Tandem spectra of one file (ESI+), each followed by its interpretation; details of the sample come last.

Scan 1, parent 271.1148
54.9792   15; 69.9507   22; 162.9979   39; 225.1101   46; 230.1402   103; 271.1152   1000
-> Likely inorganic or metal-containing ion. A better scan would help confirm this. tR 7.6 min.

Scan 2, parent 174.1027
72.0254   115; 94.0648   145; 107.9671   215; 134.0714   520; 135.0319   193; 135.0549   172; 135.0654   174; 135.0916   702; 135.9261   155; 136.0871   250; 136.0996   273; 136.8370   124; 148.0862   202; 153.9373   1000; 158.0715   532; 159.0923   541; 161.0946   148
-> Tentative composition C10H12N3+. This spectrum alone may not be enough to confirm it. tR 7.6 min.

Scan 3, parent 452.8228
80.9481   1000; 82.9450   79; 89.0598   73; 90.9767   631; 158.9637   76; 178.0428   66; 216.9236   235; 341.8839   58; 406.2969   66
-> Likely inorganic or metal-containing ion. tR 7.7 min.

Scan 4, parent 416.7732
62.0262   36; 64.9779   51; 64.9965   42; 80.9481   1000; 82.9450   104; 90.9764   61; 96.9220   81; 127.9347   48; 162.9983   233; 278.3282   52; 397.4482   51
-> Likely inorganic or metal-containing ion. tR 7.7 min.

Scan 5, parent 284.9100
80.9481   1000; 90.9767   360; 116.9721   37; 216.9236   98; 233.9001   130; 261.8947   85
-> Likely inorganic or metal-containing ion. tR 7.7 min.

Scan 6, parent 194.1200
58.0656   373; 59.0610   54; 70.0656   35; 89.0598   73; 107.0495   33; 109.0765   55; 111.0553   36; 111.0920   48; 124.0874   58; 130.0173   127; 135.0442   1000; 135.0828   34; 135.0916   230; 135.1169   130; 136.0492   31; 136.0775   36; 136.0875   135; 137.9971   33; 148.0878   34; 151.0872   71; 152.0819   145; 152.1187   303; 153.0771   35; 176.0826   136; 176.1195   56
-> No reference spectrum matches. No confident formula. Fragments with one fitting formula: 89.0598 C4H9O2+, 58.0656 C3H8N+. tR 7.7 min.

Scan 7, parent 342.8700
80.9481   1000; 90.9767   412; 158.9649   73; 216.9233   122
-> Likely inorganic or metal-containing ion. tR 7.7 min.

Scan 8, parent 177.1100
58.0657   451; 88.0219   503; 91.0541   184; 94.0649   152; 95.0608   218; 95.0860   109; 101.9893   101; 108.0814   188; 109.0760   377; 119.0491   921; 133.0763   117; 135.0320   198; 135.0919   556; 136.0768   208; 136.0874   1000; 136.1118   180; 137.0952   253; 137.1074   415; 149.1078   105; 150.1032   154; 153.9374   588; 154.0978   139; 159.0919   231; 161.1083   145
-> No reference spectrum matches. No confident formula. Fragments with one fitting formula: 109.0760 C6H9N2+, 108.0814 C7H10N+, 95.0608 C5H7N2+, 94.0649 C6H8N+, 58.0657 C3H8N+. tR 7.7 min.

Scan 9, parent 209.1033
80.9480   176; 82.9451   210; 150.0664   1000 C7H8N3O+ (C2H5NO lost); 150.1029   31; 151.0700   35; 166.0975   33; 168.0769   192 C7H10N3O2+ (C2H3N lost)
-> Tentative composition C9H13N4O2+. This spectrum alone may not be enough to confirm it. tR 7.8 min.
Chance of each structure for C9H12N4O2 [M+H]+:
  2-(2-cyanoethylamino)-3-(1H-imidazol-5-yl)propanoic acid, N#CCCNC(Cc1cnc[nH]1)C(=O)O 18%
  none of these 82%

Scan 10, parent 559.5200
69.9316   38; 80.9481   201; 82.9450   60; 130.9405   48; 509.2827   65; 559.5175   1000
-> Likely inorganic or metal-containing ion. tR 7.8 min.

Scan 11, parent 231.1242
66.0342   19 C4H4N+ (C8H11N3O lost); 82.0653   19 C5H8N+ (C7H7N3O lost); 83.0602   15 C4H7N2+ (C8H8N2O lost); 87.9770   28; 90.9768   150; 104.0082   73; 107.0604   85 C6H7N2+ (C6H8N2O lost); 123.9721   16; 147.0918   21 C9H11N2+ (C3H4N2O lost); 148.0870   208 C8H10N3+ (C4H5NO lost); 149.0714   364 C8H9N2O+ (C4H6N2 lost); 150.0658   64 C7H8N3O+ (C5H7N lost); 162.9981   323; 171.8886   17; 189.1138   207 C10H13N4+ (C2H2O lost); 190.0974   239 C10H12N3O+ (C2H3N lost); 231.1237   1000 C12H15N4O+ (precursor)
-> Composition C12H15N4O+; not identified further. A better scan would help confirm this. tR 7.8 min.

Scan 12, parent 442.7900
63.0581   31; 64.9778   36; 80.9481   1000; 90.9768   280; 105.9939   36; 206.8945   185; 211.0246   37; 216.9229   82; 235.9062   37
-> Likely inorganic or metal-containing ion. tR 7.8 min.

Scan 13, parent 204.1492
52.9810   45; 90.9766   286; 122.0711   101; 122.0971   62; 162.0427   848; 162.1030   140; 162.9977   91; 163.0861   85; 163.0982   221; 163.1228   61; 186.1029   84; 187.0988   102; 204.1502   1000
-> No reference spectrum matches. No confident formula. Precursor loses C3H6 to 162.1030. Fragments with one fitting formula: 163.1228 C10H15N2+, 122.0971 C8H12N+, 122.0711 C6H8N3+. tR 7.9 min.

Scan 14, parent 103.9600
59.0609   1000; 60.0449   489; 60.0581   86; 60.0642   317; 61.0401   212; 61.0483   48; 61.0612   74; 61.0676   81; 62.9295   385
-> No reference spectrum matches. No confident formula. tR 7.9 min.

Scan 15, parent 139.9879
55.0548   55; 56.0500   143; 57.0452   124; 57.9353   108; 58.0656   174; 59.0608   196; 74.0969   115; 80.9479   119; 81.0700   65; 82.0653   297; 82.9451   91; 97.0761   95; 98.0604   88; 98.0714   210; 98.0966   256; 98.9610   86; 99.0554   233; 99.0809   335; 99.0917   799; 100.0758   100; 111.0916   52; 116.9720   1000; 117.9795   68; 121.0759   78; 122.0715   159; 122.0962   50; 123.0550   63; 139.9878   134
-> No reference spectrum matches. No confident formula. tR 7.9 min.

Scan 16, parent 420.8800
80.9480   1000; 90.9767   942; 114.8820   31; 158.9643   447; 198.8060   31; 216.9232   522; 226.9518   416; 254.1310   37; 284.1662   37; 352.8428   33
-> Likely inorganic or metal-containing ion. tR 7.9 min.

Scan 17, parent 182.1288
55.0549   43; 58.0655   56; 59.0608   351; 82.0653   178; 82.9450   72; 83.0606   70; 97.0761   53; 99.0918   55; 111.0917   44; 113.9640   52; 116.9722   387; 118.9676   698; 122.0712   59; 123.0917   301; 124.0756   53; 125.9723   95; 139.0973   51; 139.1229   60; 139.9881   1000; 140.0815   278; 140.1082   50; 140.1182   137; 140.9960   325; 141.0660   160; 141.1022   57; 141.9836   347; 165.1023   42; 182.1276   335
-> Composition C9H16N3O+; not identified further. This ion alone may not settle the call. Some main peaks are unassigned, so the spectrum may be mixed. tR 7.9 min.

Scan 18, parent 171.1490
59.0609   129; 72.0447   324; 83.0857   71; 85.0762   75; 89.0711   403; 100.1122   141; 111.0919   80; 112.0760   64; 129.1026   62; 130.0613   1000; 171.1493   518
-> C9H19N2O+; most likely C9H18N2O as [M+H]+. No structure assigned. tR 7.9 min.

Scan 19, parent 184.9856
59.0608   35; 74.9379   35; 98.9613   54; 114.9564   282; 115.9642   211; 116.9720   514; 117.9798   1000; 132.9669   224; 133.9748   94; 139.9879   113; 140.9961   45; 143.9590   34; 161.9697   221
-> Likely inorganic or metal-containing ion. tR 8.0 min.

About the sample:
Source given for the study: environmental samples
Acquired on: Q Exactive
Preparation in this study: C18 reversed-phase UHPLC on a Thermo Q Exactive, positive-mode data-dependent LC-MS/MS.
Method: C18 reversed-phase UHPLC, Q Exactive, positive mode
Project: EMP 500 Metabolomics
Keywords: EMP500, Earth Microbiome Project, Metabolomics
